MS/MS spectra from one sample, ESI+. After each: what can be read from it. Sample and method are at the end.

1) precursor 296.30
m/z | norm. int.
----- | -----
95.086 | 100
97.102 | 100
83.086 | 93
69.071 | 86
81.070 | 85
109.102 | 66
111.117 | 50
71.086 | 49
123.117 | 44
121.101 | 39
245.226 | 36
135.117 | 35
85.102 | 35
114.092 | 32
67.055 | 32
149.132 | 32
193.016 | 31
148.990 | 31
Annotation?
By mass alone: 95.086 C7H11+, 85.102 C6H13+, 83.086 C6H11+, 81.070 C6H9+, 71.086 C5H11+, 69.071 C5H9+, 67.055 C5H7+. It comes off at 39.1 min.

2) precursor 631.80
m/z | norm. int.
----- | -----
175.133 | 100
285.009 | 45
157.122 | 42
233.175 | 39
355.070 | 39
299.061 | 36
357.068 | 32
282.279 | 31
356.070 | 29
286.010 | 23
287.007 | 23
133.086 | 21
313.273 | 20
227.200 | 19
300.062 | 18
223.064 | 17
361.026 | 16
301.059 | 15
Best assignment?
No annotation. It comes off at 39.1 min.

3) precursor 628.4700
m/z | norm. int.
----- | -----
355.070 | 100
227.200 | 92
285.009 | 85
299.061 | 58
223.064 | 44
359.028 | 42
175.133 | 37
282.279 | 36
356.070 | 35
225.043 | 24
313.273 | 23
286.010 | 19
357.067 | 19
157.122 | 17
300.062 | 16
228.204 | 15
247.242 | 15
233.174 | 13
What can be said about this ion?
Reads as siloxane background ion. It comes off at 39.1 min.

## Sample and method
Species: Theonella swinhoei
MS platform: Q Exactive
Preparation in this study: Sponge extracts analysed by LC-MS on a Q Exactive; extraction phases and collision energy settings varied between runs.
Study: Theonella swinhoei (white chemotype)
